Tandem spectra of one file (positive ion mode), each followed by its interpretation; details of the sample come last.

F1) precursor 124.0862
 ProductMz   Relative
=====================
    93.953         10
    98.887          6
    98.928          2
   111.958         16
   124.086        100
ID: The ion is C6H10N3+. This scan alone may not settle the call. Observed at 8.6 min.

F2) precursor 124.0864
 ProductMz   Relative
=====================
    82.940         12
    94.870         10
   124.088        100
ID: The ion is C6H10N3+. This scan alone may not settle the call. Observed at 8.7 min.

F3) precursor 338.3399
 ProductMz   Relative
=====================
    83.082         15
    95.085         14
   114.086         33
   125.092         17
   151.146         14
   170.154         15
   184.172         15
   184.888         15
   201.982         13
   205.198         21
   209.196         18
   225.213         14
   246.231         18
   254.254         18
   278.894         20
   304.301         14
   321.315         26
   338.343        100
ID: Neutral losses: NH3 to 321.315. Best ion formula, uncertain: C22H44NO+. This scan alone may not settle the call. Observed at 8.7 min.

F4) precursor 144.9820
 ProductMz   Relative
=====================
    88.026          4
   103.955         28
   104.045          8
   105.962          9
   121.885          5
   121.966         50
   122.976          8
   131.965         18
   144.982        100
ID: Best ion formula, uncertain: C5H2N2NaS+. This scan alone may not settle the call. Observed at 8.7 min.

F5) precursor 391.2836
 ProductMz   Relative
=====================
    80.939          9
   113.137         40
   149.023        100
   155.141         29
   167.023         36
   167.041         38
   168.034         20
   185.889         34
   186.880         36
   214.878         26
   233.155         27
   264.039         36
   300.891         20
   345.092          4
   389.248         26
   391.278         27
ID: Assigned ions: 233.155 C15H21O2+, 149.023 C8H5O3+. Best ion formula, uncertain: C24H39O4+. Some main peaks are unassigned, so the spectrum may be mixed. Observed at 8.7 min.

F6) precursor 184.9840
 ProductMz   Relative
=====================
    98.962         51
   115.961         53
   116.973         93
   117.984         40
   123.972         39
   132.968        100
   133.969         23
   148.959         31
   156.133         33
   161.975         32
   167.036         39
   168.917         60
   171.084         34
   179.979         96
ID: Likely inorganic or metal-containing ion. This scan alone may not settle the call. Observed at 8.9 min.

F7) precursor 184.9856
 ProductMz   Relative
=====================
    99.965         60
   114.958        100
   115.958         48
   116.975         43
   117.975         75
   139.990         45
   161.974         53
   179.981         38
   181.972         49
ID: Likely inorganic or metal-containing ion. This scan alone may not settle the call. Observed at 9.0 min.

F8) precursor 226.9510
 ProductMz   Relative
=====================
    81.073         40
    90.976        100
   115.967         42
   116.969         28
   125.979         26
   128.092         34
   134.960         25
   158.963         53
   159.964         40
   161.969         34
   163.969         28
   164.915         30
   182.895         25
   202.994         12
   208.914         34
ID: Likely inorganic or metal-containing ion. This scan alone may not settle the call. Observed at 9.1 min.

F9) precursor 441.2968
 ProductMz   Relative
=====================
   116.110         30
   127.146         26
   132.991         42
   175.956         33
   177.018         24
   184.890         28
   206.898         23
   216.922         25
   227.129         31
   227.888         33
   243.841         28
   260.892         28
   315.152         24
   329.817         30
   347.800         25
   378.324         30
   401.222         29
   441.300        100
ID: Best ion formula, uncertain: C26H42NaO4+. Another ion of the same compound would help confirm this. Some main peaks are unassigned, so the spectrum may be mixed. Observed at 9.1 min.

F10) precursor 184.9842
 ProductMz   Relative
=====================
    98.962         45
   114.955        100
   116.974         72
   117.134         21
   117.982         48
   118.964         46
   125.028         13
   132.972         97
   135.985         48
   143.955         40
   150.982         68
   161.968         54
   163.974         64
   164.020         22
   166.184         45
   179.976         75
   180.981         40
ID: Likely inorganic or metal-containing ion. This scan alone may not settle the call. Observed at 9.2 min.

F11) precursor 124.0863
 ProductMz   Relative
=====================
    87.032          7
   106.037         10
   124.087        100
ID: Best ion formula, uncertain: C6H10N3+. This scan alone may not settle the call. Observed at 9.2 min.

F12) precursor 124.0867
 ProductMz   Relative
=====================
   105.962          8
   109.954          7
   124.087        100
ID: The ion is C6H10N3+. This scan alone may not settle the call. Observed at 9.3 min.

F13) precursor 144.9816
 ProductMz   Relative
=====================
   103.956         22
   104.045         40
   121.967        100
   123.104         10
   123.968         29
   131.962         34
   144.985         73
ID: Likely iron adduct ion: FeC3H7NO2+. This scan alone may not settle the call. Observed at 9.3 min.

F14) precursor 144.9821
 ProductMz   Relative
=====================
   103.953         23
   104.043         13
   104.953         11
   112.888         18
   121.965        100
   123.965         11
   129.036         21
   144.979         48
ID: Likely inorganic or metal-containing ion. Observed at 9.4 min.

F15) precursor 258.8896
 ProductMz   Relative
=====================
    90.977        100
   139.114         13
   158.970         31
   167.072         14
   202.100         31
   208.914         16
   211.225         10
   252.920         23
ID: Likely inorganic or metal-containing ion. This scan alone may not settle the call. Observed at 9.4 min.

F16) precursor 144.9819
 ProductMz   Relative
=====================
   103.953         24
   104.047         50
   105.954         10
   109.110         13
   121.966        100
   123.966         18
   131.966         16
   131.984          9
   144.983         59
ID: Best ion formula, uncertain: C5H2N2NaS+. This scan alone may not settle the call. Some main peaks are unassigned, so the spectrum may be mixed. Observed at 9.4 min.

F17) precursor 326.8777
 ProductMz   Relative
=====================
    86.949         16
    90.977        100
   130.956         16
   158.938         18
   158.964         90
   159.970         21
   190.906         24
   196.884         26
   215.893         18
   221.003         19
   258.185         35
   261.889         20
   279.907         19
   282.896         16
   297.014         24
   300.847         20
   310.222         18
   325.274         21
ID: Likely inorganic or metal-containing ion. This scan alone may not settle the call. Observed at 9.5 min.

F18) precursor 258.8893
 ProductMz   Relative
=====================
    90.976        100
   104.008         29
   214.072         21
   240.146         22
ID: Likely inorganic or metal-containing ion. This scan alone may not settle the call. Observed at 9.5 min.

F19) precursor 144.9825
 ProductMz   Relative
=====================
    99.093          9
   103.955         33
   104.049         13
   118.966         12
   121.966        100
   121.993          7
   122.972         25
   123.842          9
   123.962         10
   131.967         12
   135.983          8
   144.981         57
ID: Likely inorganic or metal-containing ion. Observed at 9.5 min.

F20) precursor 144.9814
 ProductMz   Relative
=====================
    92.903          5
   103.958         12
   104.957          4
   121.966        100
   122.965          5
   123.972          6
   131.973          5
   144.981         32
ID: Likely iron adduct ion: FeC3H7NO2+. This scan alone may not settle the call. Observed at 9.5 min.

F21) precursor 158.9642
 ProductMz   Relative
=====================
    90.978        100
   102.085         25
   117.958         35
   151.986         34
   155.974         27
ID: Likely inorganic or metal-containing ion. This scan alone may not settle the call. Observed at 9.5 min.

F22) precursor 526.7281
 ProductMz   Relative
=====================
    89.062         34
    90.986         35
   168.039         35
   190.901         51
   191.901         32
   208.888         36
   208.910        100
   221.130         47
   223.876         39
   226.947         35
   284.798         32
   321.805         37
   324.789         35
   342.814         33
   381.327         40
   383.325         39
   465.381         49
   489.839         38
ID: No formula scored well. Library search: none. Observed at 9.5 min.

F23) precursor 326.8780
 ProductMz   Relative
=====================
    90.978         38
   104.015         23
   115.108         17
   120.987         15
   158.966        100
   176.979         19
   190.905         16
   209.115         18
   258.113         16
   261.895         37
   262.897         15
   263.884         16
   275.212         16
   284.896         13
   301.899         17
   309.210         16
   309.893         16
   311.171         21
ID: Likely inorganic or metal-containing ion. This scan alone may not settle the call. Observed at 9.7 min.

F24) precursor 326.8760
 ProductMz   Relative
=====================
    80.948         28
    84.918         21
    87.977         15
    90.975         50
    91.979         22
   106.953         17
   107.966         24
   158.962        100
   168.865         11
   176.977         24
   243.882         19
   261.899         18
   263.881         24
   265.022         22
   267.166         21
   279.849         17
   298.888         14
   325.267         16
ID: Likely inorganic or metal-containing ion. This scan alone may not settle the call. Observed at 9.7 min.

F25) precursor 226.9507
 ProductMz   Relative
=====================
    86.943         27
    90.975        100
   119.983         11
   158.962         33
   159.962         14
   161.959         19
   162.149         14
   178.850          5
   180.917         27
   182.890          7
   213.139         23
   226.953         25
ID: Likely salt cluster ion: C3HO4F3Na3+. This scan alone may not settle the call. Observed at 9.7 min.

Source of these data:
MS platform: maXis
Method: C18 positive ESI, maXis Q-TOF
Run type: blank
Data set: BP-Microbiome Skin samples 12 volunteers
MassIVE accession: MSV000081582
